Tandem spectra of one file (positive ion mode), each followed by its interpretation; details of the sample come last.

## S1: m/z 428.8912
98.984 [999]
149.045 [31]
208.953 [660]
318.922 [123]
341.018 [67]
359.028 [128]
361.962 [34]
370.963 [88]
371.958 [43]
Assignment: Ion formula C9H16Cl6O4P+; adduct and structure open. tR 944 s.

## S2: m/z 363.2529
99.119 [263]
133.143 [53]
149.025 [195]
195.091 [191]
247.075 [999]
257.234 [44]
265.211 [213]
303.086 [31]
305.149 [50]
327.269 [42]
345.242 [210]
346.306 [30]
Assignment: Best ion formula, uncertain: C22H35O4+. Much of the strong signal is not assigned to this ion. tR 947 s.

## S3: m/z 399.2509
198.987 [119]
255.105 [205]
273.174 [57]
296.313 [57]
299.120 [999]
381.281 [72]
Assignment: Ion formula C18H40O7P+; adduct and structure open. This scan alone may not settle the call. Much of the strong signal is not assigned to this ion. tR 950 s.

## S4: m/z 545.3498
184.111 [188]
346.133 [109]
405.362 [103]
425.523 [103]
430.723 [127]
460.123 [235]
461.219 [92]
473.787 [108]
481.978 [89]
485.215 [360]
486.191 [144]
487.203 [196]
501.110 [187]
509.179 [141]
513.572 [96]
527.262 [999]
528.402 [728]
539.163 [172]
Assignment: Best ion formula, uncertain: C31H50N2O4P+. Another ion of the same compound would help confirm this. Much of the strong signal is not assigned to this ion. tR 994 s.

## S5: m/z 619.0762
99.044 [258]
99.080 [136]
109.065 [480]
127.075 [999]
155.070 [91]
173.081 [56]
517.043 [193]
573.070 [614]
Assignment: Ranked ion formulas (unconfirmed): C23H23O20+ (88% of fragment height); C21H24NaO20+ (90% of fragment height); C18H23N2O22+ (90% of fragment height). If right, neutral C23H22O20, [M+H]+. Under C23H23O20+: assigned ions: 573.070 C22H21O18+, 127.075 C7H11O2+, 109.065 C7H9O+. Neutral losses: CH2O2 to 573.070. tR 1005 s.

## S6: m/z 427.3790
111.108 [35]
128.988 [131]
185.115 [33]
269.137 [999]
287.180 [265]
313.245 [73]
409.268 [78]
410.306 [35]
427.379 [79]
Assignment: Best ion formula, uncertain: C26H51O4+. Much of the strong signal is not assigned to this ion. tR 1019 s.

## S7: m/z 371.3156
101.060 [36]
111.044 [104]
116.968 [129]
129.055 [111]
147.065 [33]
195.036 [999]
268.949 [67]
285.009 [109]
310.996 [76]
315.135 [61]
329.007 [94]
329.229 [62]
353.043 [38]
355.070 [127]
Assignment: Fragments: 129.055 C6H9O3+, 111.044 C6H7O2+. Ion formula C22H43O4+; adduct and structure open. Much of the strong signal is not assigned to this ion. tR 1105 s.

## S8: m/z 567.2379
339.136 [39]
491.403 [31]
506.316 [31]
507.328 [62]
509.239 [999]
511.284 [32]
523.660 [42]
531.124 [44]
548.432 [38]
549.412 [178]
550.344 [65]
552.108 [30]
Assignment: Ranked ion formulas (unconfirmed): C32H37N2NaO4P+ (35% of fragment height). tR 1118 s.

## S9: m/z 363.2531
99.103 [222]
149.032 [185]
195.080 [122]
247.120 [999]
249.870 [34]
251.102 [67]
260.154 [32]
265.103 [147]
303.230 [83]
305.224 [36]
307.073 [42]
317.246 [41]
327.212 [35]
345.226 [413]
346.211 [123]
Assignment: Best ion formula, uncertain: C22H35O4+. This scan alone may not settle the call. Much of the strong signal is not assigned to this ion. tR 1125 s.

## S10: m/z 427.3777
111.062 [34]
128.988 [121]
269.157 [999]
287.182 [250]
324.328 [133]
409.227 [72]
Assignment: Ion formula C26H51O4+; adduct and structure open. This scan alone may not settle the call. Much of the strong signal is not assigned to this ion. tR 1201 s.

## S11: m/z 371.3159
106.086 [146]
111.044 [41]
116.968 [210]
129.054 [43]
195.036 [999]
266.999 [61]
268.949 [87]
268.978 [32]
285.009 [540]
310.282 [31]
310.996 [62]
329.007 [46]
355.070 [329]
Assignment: Peaks explained: 129.054 C6H9O3+, 111.044 C6H7O2+. Best ion formula, uncertain: C22H43O4+. Much of the strong signal is not assigned to this ion. tR 1211 s.

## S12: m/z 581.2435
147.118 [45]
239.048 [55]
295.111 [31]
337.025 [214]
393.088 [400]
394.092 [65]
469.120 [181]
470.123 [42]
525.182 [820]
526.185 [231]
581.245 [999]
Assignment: Neutral losses: C4H8 to 525.182. Small ions: 147.118 C11H15+. tR 1266 s.

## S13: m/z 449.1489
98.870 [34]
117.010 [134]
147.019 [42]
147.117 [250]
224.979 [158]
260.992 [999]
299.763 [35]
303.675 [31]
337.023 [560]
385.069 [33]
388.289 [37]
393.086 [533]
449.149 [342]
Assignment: Neutral losses: C4H8 to 393.086. Small ions: 147.117 C11H15+. tR 1288 s.

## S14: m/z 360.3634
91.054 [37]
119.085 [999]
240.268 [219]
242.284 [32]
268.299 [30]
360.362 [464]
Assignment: Tentatively (4-ethylphenyl)methyl-dimethyl-tetradecylazanium, CCCCCCCCCCCCCC[N+](C)(C)Cc1ccc(CC)cc1 or a related isomer (C25H46N, [M]+). Class: Benzene and substituted derivatives. tR 1301 s.
Structure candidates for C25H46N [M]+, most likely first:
0.37 (4-ethylphenyl)methyl-dimethyl-tetradecylazanium, CCCCCCCCCCCCCC[N+](C)(C)Cc1ccc(CC)cc1
0.63 not listed

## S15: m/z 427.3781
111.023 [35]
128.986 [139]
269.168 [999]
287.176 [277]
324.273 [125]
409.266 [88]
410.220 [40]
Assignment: Ion formula C26H51O4+; adduct and structure open. This scan alone may not settle the call. Much of the strong signal is not assigned to this ion. tR 1338 s.

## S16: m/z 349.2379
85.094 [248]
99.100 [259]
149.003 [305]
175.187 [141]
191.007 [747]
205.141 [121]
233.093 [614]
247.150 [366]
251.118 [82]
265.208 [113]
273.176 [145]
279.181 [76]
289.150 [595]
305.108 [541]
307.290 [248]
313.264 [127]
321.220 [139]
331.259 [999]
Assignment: Best ion formula, uncertain: C21H33O4+. This scan alone may not settle the call. Much of the strong signal is not assigned to this ion. tR 1345 s.

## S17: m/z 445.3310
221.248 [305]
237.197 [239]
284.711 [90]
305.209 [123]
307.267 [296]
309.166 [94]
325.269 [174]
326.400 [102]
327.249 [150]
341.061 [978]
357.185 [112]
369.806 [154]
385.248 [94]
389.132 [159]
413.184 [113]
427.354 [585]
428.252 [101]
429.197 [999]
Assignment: Reads as siloxane background ion. This scan alone may not settle the call. tR 1405 s.

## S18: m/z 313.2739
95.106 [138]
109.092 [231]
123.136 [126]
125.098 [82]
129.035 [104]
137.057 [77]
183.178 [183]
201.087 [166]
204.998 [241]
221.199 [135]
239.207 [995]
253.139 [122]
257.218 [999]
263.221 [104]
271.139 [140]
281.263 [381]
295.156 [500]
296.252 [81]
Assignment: Ion formula C19H37O3+; adduct and structure open. This scan alone may not settle the call. Much of the strong signal is not assigned to this ion. tR 1408 s.

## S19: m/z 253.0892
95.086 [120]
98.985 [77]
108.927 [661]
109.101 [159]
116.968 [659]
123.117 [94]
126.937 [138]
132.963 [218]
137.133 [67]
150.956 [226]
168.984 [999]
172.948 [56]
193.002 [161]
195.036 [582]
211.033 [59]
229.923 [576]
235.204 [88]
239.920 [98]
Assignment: Small ions: 123.117 C9H15+, 109.101 C8H13+, 95.086 C7H11+. tR 1438 s.

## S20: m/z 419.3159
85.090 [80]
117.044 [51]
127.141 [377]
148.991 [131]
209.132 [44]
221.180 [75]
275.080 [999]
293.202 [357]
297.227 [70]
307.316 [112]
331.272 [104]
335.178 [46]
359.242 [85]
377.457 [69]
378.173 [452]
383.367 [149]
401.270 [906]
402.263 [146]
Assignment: Best ion formula, uncertain: C26H43O4+. This scan alone may not settle the call. Much of the strong signal is not assigned to this ion. tR 1441 s.

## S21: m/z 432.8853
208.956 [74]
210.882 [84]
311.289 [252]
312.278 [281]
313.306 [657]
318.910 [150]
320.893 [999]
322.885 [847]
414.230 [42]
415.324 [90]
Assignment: Reads as inorganic or metal-containing ion. This scan alone may not settle the call. tR 1489 s.

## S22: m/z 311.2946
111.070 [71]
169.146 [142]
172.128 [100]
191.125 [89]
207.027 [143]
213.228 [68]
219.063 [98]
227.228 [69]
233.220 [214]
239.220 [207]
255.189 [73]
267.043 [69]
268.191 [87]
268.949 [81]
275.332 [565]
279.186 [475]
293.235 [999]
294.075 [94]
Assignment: Best ion formula, uncertain: C20H39O2+. tR 1490 s.

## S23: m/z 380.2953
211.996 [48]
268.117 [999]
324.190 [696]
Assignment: Ion formula C26H38NO+; adduct and structure open. This scan alone may not settle the call. tR 1494 s.

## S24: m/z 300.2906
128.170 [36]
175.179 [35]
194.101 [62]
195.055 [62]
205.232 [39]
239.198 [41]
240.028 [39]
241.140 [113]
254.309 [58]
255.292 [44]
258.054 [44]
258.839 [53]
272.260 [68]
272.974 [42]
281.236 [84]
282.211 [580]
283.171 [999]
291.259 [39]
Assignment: Ion formula C18H38NO2+; adduct and structure open. This scan alone may not settle the call. Much of the strong signal is not assigned to this ion. tR 1576 s.

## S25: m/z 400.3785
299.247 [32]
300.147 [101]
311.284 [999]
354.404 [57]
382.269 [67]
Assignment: Ion formula C24H50NO3+; adduct and structure open. tR 1617 s.

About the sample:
Species: Homo sapiens
MS platform: LTQ Orbitrap Velos
Study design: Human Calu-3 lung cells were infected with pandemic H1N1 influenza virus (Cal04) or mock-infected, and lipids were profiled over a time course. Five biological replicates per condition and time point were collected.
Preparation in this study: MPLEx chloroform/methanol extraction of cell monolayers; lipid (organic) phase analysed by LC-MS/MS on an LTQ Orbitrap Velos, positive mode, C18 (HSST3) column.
Material: cultured lung cells, lipid extract
Time: 24 h
Treatment: pandemic H1N1 influenza virus (Cal04)
Method: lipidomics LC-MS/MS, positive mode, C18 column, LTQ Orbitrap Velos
Strain: Calu-3
Extract: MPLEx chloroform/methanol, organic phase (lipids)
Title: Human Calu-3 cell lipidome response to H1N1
Tags: omics, lipidomics, H7N9
Accession: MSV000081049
